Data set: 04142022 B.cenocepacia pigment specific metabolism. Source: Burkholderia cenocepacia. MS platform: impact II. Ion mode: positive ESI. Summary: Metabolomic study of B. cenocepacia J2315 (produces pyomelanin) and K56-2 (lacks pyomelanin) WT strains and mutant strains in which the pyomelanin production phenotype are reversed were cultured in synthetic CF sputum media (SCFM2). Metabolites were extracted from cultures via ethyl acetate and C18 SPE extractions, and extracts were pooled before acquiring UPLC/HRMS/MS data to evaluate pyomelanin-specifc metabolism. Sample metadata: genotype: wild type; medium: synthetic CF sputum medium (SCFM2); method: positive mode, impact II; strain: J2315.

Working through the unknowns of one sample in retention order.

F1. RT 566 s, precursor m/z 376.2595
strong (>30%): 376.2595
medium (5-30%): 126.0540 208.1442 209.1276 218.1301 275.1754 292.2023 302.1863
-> Tentatively CC(C)(C)C(=O)Nc1cc(NC(=O)C(C)(C)C)cc(NC(=O)C(C)(C)C)c1 (C21H33N3O3, [M+H]+).
Possible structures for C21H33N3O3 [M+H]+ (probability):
- CC(C)(C)C(=O)Nc1cc(NC(=O)C(C)(C)C)cc(NC(=O)C(C)(C)C)c1 (0.69)
- other (0.31)
Annotated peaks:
- 126.0540 = C6H8NO2+
- 208.1442 = C11H18N3O+
- 209.1276 = C11H17N2O2+
- 218.1301 = C14H18O2+•
- 275.1754 = C16H23N2O2+
- 292.2023 = C16H26N3O2+ loss of C5H8O
- 302.1863 = C17H24N3O2+ loss of C4H10O
- 376.2595 = precursor

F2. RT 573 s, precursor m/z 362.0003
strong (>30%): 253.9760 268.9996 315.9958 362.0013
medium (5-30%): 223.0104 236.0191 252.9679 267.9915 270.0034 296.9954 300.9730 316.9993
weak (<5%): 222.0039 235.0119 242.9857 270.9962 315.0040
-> Likely metal adduct ion.

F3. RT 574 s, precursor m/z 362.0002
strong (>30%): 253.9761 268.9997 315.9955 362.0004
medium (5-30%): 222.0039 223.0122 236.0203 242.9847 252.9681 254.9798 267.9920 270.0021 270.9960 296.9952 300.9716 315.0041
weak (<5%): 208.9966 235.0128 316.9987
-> Likely metal adduct ion.

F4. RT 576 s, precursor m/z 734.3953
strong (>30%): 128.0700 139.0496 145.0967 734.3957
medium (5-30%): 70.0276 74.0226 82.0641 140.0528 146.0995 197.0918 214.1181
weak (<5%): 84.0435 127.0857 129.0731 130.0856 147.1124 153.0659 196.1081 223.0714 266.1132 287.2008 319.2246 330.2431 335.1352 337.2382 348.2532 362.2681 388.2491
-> Low-mass fragments fit 147.1124 C6H15N2O2+, 145.0967 C6H13N2O2+, 139.0496 C6H7N2O2+, 82.0641 C5H8N+, 74.0226 C2H4NO2+.

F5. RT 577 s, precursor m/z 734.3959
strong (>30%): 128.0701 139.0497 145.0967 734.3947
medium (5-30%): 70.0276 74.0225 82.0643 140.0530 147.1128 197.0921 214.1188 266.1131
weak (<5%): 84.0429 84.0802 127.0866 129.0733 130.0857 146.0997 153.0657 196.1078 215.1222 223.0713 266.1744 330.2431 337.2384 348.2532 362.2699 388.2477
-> Low-mass fragments fit 145.0967 C6H13N2O2+, 139.0497 C6H7N2O2+, 82.0643 C5H8N+, 74.0225 C2H4NO2+, 70.0276 C3H4NO+.

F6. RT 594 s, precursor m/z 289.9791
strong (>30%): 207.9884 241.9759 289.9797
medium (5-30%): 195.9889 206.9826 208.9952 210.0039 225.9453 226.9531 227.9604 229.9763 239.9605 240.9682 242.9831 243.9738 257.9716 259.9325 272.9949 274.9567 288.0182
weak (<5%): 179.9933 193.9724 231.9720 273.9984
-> Likely inorganic or metal-containing ion.

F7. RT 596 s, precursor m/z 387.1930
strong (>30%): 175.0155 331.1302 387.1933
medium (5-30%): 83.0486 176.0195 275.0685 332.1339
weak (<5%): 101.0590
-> Tentative composition C19H32O6P+.
Possible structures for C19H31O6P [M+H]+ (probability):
- CC(C)(C)c1ccc(OP2(=O)OCC(CO)(CO)CO2)c(C(C)(C)C)c1 (in silico) (0.18)
- other (0.82)
Annotated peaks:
- 83.0486 = C5H7O+
- 101.0590 = C5H9O2+
- 175.0155 = C6H8O4P+
- 275.0685 = C11H16O6P+
- 331.1302 = C15H24O6P+ loss of C4H8
- 387.1933 = precursor

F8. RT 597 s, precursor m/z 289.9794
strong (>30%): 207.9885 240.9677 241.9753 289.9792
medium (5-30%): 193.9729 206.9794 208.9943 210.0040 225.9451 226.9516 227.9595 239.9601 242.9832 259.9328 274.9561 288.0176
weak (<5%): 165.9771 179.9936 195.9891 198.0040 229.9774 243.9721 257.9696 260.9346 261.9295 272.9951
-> Likely inorganic or metal-containing ion.

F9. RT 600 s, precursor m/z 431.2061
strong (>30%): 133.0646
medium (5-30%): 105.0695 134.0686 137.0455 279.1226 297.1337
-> Ion C24H31O7+, likely [M+H]+ of C24H30O7; structure open. Likely class: Benzene and substituted derivatives.
Annotated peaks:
- 105.0695 = C8H9+
- 133.0646 = C9H9O+
- 279.1226 = C15H19O5+
- 297.1337 = C15H21O6+

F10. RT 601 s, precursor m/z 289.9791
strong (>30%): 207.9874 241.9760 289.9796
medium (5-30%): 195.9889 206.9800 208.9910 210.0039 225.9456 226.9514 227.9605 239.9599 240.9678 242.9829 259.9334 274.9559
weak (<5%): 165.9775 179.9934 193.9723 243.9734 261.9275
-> Likely inorganic or metal-containing ion.

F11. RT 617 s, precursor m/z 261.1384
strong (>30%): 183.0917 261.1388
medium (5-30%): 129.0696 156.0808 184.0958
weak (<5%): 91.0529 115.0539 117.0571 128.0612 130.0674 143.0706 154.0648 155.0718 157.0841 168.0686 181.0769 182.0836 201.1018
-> Tentatively 2,5-dibenzylpyrazine, c1ccc(Cc2cnc(Cc3ccccc3)cn2)cc1 or a related isomer (C18H16N2, [M+H]+).
Possible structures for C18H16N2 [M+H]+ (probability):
- 2,5-dibenzylpyrazine, c1ccc(Cc2cnc(Cc3ccccc3)cn2)cc1 (0.37)
- 4,6-dibenzylpyrimidine, c1ccc(Cc2cc(Cc3ccccc3)ncn2)cc1 (0.04)
- other (0.59)
Annotated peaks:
- 129.0696 = C10H9+
- 154.0648 = C11H8N+
- 156.0808 = C11H10N+
- 183.0917 = C12H11N2+ loss of C6H6
- 261.1388 = precursor

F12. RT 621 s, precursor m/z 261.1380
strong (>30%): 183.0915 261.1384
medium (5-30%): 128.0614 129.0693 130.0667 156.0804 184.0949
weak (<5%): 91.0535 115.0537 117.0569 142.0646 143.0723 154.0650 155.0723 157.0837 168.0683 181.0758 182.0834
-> Tentatively 2,5-dibenzylpyrazine, c1ccc(Cc2cnc(Cc3ccccc3)cn2)cc1 or a related isomer (C18H16N2, [M+H]+).
Possible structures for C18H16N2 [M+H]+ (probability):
- 2,5-dibenzylpyrazine, c1ccc(Cc2cnc(Cc3ccccc3)cn2)cc1 (0.37)
- 4,6-dibenzylpyrimidine, c1ccc(Cc2cc(Cc3ccccc3)ncn2)cc1 (0.04)
- other (0.59)
Annotated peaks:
- 129.0693 = C10H9+
- 154.0650 = C11H8N+
- 156.0804 = C11H10N+
- 183.0915 = C12H11N2+ loss of C6H6
- 261.1384 = precursor

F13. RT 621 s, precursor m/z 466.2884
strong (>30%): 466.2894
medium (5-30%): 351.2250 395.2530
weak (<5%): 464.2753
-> Ion C22H41N3NaO6+, likely [M+Na]+ of C22H41N3O6; structure open. This scan alone may not settle the call.

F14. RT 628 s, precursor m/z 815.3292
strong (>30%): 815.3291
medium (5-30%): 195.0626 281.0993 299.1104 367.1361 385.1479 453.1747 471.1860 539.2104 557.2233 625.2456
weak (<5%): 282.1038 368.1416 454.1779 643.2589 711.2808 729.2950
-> [M+Na]+ of C36H56O19, probably CC(O)CC(=O)OC(C)CC(=O)OC(C)CC(=O)OC(C)CC(=O)OC(C)CC(=O)OC(C)CC(=O)OC(C)CC(=O)OC(C)CC(=O)OC(C)CC(=O)O. Likely class: Carboxylic acids and derivatives.
Possible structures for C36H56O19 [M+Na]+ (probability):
- CC(O)CC(=O)OC(C)CC(=O)OC(C)CC(=O)OC(C)CC(=O)OC(C)CC(=O)OC(C)CC(=O)OC(C)CC(=O)OC(C)CC(=O)OC(C)CC(=O)O (0.79)
- other (0.21)
Annotated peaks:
- 195.0626 = C8H12NaO4+
- 281.0993 = C12H18NaO6+
- 471.1860 = C22H31O11+
- 557.2233 = C26H37O13+
- 815.3291 = precursor

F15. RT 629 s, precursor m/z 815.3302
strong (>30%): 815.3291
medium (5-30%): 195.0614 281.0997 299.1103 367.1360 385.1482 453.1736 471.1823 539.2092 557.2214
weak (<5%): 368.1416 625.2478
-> [M+Na]+ of C36H56O19, probably CC(O)CC(=O)OC(C)CC(=O)OC(C)CC(=O)OC(C)CC(=O)OC(C)CC(=O)OC(C)CC(=O)OC(C)CC(=O)OC(C)CC(=O)OC(C)CC(=O)O.
Possible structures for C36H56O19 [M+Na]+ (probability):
- CC(O)CC(=O)OC(C)CC(=O)OC(C)CC(=O)OC(C)CC(=O)OC(C)CC(=O)OC(C)CC(=O)OC(C)CC(=O)OC(C)CC(=O)OC(C)CC(=O)O (0.79)
- other (0.21)
Annotated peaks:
- 195.0614 = C8H12NaO4+
- 815.3291 = precursor
